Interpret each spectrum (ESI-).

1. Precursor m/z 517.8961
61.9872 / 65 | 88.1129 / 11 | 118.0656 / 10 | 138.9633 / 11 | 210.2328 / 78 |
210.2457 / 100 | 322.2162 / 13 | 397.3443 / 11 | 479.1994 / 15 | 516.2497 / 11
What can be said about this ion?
Unassigned. tR 383 s. Collision energy 30.

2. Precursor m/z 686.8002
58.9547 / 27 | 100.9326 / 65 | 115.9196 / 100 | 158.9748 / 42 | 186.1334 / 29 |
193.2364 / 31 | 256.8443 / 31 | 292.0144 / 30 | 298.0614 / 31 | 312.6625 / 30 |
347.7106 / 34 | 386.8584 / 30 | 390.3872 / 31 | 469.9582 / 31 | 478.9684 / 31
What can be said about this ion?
Reads as inorganic or metal-containing ion. tR 385 s. Collision energy 30.

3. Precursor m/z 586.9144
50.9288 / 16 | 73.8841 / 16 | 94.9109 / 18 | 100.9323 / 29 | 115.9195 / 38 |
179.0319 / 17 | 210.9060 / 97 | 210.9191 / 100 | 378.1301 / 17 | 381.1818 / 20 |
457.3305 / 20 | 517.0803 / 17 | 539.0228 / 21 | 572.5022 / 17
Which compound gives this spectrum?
Reads as inorganic or metal-containing ion. The spectrum may be mixed. tR 386 s. Collision energy 30.

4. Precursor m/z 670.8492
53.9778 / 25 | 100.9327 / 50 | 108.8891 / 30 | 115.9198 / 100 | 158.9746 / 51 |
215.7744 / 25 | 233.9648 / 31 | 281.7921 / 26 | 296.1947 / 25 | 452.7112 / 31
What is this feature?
Reads as inorganic or metal-containing ion. tR 386 s. Collision energy 30.

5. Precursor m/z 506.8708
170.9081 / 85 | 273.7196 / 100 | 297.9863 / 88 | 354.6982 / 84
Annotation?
Reads as inorganic or metal-containing ion. The spectrum may be mixed. tR 386 s. Collision energy 30.

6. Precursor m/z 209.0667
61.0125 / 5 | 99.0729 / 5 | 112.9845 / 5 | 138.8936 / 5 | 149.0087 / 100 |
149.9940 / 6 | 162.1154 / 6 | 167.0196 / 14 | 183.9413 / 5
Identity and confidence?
Tentative composition C7H13O7-. tR 387 s. Collision energy 30.
Peak assignments: 167.0196 = C4H7O7- loss of C3H6; 149.0087 = C4H5O6- loss of C3H8O

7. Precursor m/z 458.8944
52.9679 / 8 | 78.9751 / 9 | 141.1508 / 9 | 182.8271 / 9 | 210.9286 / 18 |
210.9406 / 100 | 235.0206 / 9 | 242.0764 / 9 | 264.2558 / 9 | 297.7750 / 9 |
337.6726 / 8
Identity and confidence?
Reads as inorganic or metal-containing ion. tR 387 s. Collision energy 30.

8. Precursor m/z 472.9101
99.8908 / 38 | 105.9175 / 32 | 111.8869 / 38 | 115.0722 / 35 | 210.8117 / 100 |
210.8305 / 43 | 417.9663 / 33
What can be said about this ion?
Reads as inorganic or metal-containing ion. The spectrum may be mixed. tR 388 s. Collision energy 30.

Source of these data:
Mass spectrometer: Thermo Q Exactive HF-X Orbitrap
Preparation in this study: Plasma fractionated by FPLC (Superose 6); lipids extracted with MTBE/methanol/water with SPLASH internal standard; reversed-phase C30 LC-MS, Q Exactive HF-X, polarity switching, 200-1400 m/z.
Sample: run type: pooled QC; method: reversed phase C30, polarity switching; chromatography: Reversed phase; Thermo Accucore C30 (150 x 2.1 mm, 2.6 µm); material: Blood (plasma); sec fraction: QC Pool
Title: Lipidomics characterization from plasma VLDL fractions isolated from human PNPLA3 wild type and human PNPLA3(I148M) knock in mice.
